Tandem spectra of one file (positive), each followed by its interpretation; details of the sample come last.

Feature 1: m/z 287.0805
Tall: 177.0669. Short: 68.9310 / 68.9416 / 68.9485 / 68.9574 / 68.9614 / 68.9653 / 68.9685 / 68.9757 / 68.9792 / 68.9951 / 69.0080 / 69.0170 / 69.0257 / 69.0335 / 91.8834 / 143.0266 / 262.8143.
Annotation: Best ion formula, uncertain: C9H21O6P2+. A better scan would help confirm this. Estimated probability 0.72. tR 0.1 min.
Structure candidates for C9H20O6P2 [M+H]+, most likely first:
- CCC1(COP(C)(=O)OC)COP(C)(=O)OC1: 24%
- none of these: 76%
Assigned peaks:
- 177.0669 C7H14O3P+
- 69.0335 C4H5O+

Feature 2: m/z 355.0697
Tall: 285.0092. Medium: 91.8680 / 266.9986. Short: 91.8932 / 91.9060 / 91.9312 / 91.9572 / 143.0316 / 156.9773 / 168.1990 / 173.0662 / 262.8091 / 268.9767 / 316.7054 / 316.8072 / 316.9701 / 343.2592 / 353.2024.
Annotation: Reads as siloxane background ion. A better scan would help confirm this. Estimated probability 0.93. tR 0.2 min.

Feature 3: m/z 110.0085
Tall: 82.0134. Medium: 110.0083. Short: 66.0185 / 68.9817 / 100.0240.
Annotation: Probably not a sample metabolite as such: magnesium adduct ion, MgC3H4NO2+. Estimated probability 0.71. tR 0.9 min.

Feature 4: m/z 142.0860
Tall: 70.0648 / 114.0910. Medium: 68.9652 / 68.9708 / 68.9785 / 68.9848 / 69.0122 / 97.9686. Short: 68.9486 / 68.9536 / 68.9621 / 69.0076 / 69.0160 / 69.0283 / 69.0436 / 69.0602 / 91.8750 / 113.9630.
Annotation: Ion formula C7H12NO2+; adduct and structure open. Some main peaks are unassigned, so the spectrum may be mixed. tR 1.4 min.

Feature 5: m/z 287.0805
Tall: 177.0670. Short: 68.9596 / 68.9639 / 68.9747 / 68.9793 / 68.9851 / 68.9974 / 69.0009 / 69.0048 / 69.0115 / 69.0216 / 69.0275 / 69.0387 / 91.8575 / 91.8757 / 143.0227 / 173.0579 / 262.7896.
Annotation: Ion C9H21O6P2+, likely [M+H]+ of C9H20O6P2; structure open. Estimated probability 0.74. tR 1.8 min.
Structure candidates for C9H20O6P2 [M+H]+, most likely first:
- CCC1(COP(C)(=O)OC)COP(C)(=O)OC1: 38%
- none of these: 62%
Assigned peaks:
- 177.0670 C7H14O3P+
- 68.9974 C3HO2+

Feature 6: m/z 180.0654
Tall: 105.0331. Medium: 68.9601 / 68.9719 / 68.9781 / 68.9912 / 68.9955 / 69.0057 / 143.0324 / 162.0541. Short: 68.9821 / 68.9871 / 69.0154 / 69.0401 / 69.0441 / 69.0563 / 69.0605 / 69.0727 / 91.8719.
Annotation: [M+H]+ of C9H9NO3; a weak lead is Hippuric acid, O=C(O)CNC(=O)c1ccccc1 or something close to it. Some main peaks are unassigned, so the spectrum may be mixed. tR 2.7 min.

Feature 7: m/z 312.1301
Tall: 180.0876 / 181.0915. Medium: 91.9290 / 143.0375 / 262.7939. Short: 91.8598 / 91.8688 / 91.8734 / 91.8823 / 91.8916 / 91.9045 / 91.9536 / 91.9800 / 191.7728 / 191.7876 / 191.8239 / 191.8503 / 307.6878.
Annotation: Ion formula C12H18N5O5+; adduct and structure open. tR 2.8 min.

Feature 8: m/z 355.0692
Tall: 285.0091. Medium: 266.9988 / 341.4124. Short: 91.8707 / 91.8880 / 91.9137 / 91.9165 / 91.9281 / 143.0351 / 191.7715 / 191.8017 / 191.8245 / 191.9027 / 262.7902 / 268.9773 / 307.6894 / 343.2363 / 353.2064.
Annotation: Reads as inorganic or metal-containing ion. Estimated probability 0.65. tR 2.9 min.

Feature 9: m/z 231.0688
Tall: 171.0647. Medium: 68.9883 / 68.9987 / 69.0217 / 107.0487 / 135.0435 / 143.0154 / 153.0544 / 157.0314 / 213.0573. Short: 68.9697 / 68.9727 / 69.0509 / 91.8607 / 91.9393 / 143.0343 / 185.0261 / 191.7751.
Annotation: Best ion formula, uncertain: C10H15O4S+. This spectrum alone may not be enough to confirm it. Estimated probability 0.56. tR 3.2 min.
Assigned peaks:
- 213.0573 C10H13O3S+
- 185.0261 C8H9O3S+
- 171.0647 C8H11O4+
- 157.0314 C7H9O2S+
- 153.0544 C8H9O3+
- 135.0435 C8H7O2+
- 107.0487 C7H7O+

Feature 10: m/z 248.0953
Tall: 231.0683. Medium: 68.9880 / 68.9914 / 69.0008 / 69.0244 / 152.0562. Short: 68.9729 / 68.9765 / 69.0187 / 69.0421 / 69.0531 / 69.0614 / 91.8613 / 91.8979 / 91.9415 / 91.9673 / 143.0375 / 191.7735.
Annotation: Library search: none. No formula scored well. Losses from the precursor: NH3 to 231.0683. tR 3.3 min.

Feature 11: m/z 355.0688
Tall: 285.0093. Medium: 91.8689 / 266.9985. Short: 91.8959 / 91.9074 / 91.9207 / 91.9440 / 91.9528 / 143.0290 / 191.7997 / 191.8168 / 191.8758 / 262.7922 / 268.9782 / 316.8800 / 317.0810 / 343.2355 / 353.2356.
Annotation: Reads as siloxane background ion. A better scan would help confirm this. Estimated probability 0.92. tR 3.7 min.

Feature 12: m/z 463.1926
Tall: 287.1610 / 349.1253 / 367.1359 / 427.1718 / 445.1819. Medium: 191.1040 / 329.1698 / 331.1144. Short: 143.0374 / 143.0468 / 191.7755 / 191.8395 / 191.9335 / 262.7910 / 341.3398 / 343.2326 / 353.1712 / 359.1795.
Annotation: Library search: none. No formula scored well. Losses from the precursor: H2O to 445.1819, 2 H2O to 427.1718, C6H8O6 to 287.1610. tR 3.8 min.

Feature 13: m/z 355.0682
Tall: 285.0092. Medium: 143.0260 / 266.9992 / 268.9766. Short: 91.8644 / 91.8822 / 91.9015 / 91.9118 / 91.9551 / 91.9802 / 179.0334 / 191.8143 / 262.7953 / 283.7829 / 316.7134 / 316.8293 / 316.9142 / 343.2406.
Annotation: Reads as inorganic or metal-containing ion. Estimated probability 0.65. tR 4.1 min.

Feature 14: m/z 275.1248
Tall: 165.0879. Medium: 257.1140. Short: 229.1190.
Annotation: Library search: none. No formula scored well. Losses from the precursor: H2O to 257.1140, CH2O2 to 229.1190. tR 4.7 min.

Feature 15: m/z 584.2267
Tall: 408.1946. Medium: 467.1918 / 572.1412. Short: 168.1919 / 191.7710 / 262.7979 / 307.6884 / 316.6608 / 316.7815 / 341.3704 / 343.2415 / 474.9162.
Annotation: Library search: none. Formula candidates: C34H34NO8+ 0.14. Losses from the precursor: C6H8O6 to 408.1946. tR 5.7 min.

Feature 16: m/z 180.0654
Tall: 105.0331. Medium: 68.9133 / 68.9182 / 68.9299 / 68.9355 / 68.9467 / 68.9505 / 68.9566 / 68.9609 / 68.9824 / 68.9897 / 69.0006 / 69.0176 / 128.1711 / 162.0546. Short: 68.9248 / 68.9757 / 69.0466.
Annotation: Ion C9H10NO3+, likely [M+H]+ of C9H9NO3; structure open. Some main peaks are unassigned, so the spectrum may be mixed. tR 5.9 min.

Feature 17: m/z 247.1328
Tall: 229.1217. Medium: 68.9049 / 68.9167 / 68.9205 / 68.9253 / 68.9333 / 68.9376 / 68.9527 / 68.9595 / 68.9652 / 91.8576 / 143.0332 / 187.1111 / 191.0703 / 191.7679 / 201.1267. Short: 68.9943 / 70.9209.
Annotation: Ion formula C15H19O3+; adduct and structure open. Some main peaks are unassigned, so the spectrum may be mixed. tR 6.1 min.

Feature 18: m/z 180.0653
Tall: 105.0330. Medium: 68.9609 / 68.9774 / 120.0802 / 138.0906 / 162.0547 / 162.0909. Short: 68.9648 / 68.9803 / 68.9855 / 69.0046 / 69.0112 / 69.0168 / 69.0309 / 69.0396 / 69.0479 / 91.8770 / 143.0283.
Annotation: [M+H]+ of C9H9NO3; best candidate, uncertain: Hippuric acid, O=C(O)CNC(=O)c1ccccc1. Some main peaks are unassigned, so the spectrum may be mixed. tR 6.7 min.

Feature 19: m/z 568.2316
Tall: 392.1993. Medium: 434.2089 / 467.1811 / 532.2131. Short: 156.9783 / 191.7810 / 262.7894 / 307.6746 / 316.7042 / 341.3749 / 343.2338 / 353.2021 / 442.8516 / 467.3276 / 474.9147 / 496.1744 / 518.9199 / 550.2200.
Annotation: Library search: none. Formula candidates: C26H38N3O9S+ 0.24. Losses from the precursor: C6H8O6 to 392.1993. tR 6.7 min.

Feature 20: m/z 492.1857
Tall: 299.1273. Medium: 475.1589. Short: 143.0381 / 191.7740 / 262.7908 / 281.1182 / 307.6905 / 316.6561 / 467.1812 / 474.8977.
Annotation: Best ion formula, uncertain: C24H30NO10+. A better scan would help confirm this. Estimated probability 0.77. tR 6.8 min.
Assigned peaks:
- 475.1589 C24H27O10+
- 299.1273 C18H19O4+

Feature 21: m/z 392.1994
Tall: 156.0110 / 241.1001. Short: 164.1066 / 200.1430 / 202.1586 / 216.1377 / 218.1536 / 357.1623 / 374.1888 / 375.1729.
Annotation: [M+H]+ of C20H29N3O3S; a weak lead is CC(C)CN(CC(O)C(N)Cc1ccccc1)S(=O)(=O)c1ccc(N)cc1 or something close to it. Class: Benzene and substituted derivatives. Estimated probability 0.53. tR 7.0 min.
Structure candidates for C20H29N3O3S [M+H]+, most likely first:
- CC(C)CN(CC(O)C(N)Cc1ccccc1)S(=O)(=O)c1ccc(N)cc1: 42%
- none of these: 58%
Assigned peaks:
- 375.1729 C20H27N2O3S+
- 374.1888 C20H28N3O2S+
- 357.1623 C20H25N2O2S+
- 241.1001 C11H17N2O2S+
- 218.1536 C14H20NO+
- 216.1377 C14H18NO+
- 202.1586 C14H20N+
- 200.1430 C14H18N+
- 164.1066 C10H14NO+
- 156.0110 C6H6NO2S+

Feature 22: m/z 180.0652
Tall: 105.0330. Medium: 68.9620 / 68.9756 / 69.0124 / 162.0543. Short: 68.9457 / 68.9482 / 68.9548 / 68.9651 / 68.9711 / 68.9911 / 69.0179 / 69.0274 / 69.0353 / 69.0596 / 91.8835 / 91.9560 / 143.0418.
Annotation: [M+H]+ of C9H9NO3; a weak lead is Hippuric acid, O=C(O)CNC(=O)c1ccccc1 or something close to it. Some main peaks are unassigned, so the spectrum may be mixed. tR 7.6 min.

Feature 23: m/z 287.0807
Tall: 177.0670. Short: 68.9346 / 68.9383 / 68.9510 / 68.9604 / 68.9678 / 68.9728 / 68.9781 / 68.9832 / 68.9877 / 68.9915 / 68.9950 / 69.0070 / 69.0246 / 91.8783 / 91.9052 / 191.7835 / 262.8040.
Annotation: Best ion formula, uncertain: C9H21O6P2+. A better scan would help confirm this. Estimated probability 0.72. tR 7.6 min.
Structure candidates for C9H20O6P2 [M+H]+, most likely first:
- CCC1(COP(C)(=O)OC)COP(C)(=O)OC1: 24%
- none of these: 76%
Assigned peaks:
- 177.0670 C7H14O3P+

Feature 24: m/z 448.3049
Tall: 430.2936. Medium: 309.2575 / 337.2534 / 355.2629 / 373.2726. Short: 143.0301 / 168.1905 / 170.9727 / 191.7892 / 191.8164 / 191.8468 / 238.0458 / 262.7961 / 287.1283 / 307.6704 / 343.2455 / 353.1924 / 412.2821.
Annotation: Ion C26H42NO5+, likely [M+H]+ of C26H41NO5; structure open. Class: Steroids and steroid derivatives. Estimated probability 0.90. tR 9.1 min.
Structure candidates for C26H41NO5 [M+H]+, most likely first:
- CC(CCC(=O)NCC(=O)O)C1CCC2C3CCC4CC(O)CCC4(C)C3CC(=O)C12C (in silico): 18%
- none of these: 82%
Assigned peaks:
- 430.2936 C26H40NO4+
- 412.2821 C26H38NO3+
- 373.2726 C24H37O3+
- 355.2629 C24H35O2+
- 309.2575 C23H33+

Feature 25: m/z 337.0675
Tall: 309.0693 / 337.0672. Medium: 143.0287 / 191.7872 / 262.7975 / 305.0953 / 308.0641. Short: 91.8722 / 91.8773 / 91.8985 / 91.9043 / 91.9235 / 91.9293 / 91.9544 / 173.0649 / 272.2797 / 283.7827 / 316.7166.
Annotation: Best ion formula, uncertain: C23H13OS+. A better scan would help confirm this. tR 11.2 min.

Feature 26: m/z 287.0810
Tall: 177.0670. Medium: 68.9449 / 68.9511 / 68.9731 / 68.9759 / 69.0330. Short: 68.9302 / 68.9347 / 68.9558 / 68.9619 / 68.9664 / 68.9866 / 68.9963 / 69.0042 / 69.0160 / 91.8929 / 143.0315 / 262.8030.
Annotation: Best ion formula, uncertain: C9H21O6P2+. A better scan would help confirm this. Some main peaks are unassigned, so the spectrum may be mixed. tR 11.3 min.

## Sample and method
Sample origin: Homo sapiens
Instrument: LTQ Orbitrap
Run details: method: positive ionization, DDA, LTQ Orbitrap; material: urine; treatment: blueberry (Vaccinium corymbosum) supplement; time: 240 min
Project: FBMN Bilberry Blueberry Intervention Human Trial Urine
